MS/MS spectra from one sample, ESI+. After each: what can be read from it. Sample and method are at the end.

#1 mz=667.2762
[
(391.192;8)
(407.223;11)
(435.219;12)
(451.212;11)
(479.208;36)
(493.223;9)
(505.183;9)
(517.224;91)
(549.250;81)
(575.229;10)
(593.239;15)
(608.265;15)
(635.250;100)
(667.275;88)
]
Ion C37H39N4O8+, likely [M+H]+ of C37H38N4O8; structure open. Energy setting: 27.5.
Fragment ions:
- m/z 451.212 C27H31O6+
- m/z 493.223 C29H33O7+
- m/z 575.229 C34H31N4O5+
- m/z 635.250 C36H35N4O7+
- m/z 667.275 C37H39N4O8+ (precursor)

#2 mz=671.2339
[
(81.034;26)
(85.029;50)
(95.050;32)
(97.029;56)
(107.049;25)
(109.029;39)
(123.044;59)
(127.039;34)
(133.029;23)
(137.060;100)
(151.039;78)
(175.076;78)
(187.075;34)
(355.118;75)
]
Best ion formula, uncertain: C34H39O14+. Energy setting: 27.5.
Fragment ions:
- m/z 81.034 C5H5O+
- m/z 85.029 C4H5O2+
- m/z 95.050 C6H7O+
- m/z 97.029 C5H5O2+
- m/z 107.049 C7H7O+
- m/z 109.029 C6H5O2+
- m/z 123.044 C7H7O2+
- m/z 127.039 C6H7O3+
- m/z 133.029 C8H5O2+
- m/z 137.060 C8H9O2+
- m/z 151.039 C8H7O3+
- m/z 175.076 C11H11O2+
- m/z 187.075 C12H11O2+
- m/z 355.118 C20H19O6+

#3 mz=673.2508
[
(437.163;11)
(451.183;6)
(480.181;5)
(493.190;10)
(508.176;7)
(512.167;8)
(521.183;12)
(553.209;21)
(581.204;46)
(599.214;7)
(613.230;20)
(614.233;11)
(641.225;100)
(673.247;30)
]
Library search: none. Candidate ion formulas, none certain: C35H37N4O10+, score 0.10. Neutral losses: CH4O to 641.225, C2H4O2 to 613.230, C6H12O6 to 493.190. Energy setting: 27.5.

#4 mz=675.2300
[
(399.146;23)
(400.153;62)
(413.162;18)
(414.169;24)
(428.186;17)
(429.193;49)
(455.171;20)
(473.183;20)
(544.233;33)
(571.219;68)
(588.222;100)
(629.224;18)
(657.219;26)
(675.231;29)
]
Best ion formula, uncertain: C34H35N4O11+. Energy setting: 27.5.
Fragment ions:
- m/z 428.186 C27H26NO4+
- m/z 473.183 C26H25N4O5+
- m/z 629.224 C33H33N4O9+
- m/z 657.219 C34H33N4O10+
- m/z 675.231 C34H35N4O11+ (precursor)

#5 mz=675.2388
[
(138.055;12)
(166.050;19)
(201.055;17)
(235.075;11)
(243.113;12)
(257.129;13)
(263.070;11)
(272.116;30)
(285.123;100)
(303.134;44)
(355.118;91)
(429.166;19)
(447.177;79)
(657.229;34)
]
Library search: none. Candidate ion formulas, none certain: C32H39N2O14+, score 0.26. Neutral losses: H2O to 657.229. By mass alone: 138.055 C7H8NO2+. Energy setting: 27.5.

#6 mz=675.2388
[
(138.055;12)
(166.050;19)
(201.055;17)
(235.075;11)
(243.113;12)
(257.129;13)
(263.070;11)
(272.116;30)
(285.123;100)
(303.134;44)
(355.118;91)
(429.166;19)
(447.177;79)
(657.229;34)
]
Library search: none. Candidate ion formulas, none certain: C32H39N2O14+, score 0.26. Neutral losses: H2O to 657.229. By mass alone: 138.055 C7H8NO2+. Energy setting: 27.5.

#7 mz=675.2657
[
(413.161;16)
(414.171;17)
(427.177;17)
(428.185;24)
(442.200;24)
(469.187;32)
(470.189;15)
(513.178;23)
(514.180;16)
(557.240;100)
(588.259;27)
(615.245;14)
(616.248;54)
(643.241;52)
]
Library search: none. Formula: undetermined. Neutral losses: CH4O to 643.241, C2H4O2 to 615.245. Energy setting: 27.5.

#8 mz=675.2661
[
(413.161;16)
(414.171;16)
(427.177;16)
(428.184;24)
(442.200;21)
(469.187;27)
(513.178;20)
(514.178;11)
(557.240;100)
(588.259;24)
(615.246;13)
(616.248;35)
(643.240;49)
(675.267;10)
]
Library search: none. Formula: undetermined. Neutral losses: CH4O to 643.240, C2H4O2 to 615.246. Energy setting: 27.5.

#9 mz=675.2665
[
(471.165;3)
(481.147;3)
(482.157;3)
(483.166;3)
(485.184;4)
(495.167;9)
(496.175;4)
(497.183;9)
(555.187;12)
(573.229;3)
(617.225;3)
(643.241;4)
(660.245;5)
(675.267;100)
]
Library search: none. Candidate ion formulas, none certain: C35H39N4O10+, score 0.34. Neutral losses: CH4O to 643.241. Energy setting: 27.5.

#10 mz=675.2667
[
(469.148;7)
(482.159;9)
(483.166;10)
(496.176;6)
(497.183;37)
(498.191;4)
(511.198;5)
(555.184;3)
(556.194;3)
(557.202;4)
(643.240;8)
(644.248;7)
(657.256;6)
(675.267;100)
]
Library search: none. Candidate ion formulas, none certain: C35H39N4O10+, score 0.35. Neutral losses: H2O to 657.256, CH4O to 643.240. Energy setting: 27.5.

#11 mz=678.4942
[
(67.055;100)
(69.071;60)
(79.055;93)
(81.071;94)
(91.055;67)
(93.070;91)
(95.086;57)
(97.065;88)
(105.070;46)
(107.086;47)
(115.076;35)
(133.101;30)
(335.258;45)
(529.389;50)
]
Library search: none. Formula: undetermined. By mass alone: 133.101 C10H13+, 115.076 C6H11O2+, 107.086 C8H11+, 105.070 C8H9+, 97.065 C6H9O+, 95.086 C7H11+, 93.070 C7H9+, 91.055 C7H7+. Often a marker: 91.055 (benzyl or tropylium); isomers are possible. Energy setting: 27.5.

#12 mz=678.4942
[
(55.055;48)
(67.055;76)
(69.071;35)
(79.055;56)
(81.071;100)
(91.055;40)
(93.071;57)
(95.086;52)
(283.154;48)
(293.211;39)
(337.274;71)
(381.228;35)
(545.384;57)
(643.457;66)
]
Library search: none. Formula: undetermined. By mass alone: 95.086 C7H11+, 93.071 C7H9+, 91.055 C7H7+, 79.055 C6H7+. Often a marker: 91.055 (benzyl or tropylium); isomers are possible. Energy setting: 27.5.

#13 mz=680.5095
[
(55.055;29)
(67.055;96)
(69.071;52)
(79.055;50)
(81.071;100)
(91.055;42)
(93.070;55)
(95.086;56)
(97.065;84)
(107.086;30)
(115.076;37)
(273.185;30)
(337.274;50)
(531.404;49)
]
Best ion formula, uncertain: C39H70NO8+. Energy setting: 27.5.
Fragment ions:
- m/z 55.055 C4H7+
- m/z 67.055 C5H7+
- m/z 69.071 C5H9+
- m/z 79.055 C6H7+
- m/z 81.071 C6H9+
- m/z 91.055 C7H7+
- m/z 93.070 C7H9+
- m/z 95.086 C7H11+
- m/z 97.065 C6H9O+
- m/z 107.086 C8H11+
- m/z 115.076 C6H11O2+
- m/z 273.185 C18H25O2+
- m/z 337.274 C21H37O3+
- m/z 531.404 C33H55O5+

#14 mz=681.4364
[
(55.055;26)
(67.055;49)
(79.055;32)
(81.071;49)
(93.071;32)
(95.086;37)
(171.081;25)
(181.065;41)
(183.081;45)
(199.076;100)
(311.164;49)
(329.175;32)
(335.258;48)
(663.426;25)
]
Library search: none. Formula: undetermined. Neutral losses: H2O to 663.426. By mass alone: 95.086 C7H11+, 93.071 C7H9+. Energy setting: 27.5.

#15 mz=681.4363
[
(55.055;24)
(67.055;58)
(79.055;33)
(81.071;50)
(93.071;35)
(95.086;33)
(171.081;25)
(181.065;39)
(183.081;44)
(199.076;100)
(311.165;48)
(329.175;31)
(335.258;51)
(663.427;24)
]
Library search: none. Formula: undetermined. Neutral losses: H2O to 663.427. By mass alone: 95.086 C7H11+, 93.071 C7H9+, 81.071 C6H9+. Energy setting: 27.5.

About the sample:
Source given for the study: Forsythia viridissima
MS platform: Q Exactive
Title: Reference metabolome of Forsythia viridissima, several tissues, redundant spectra removed
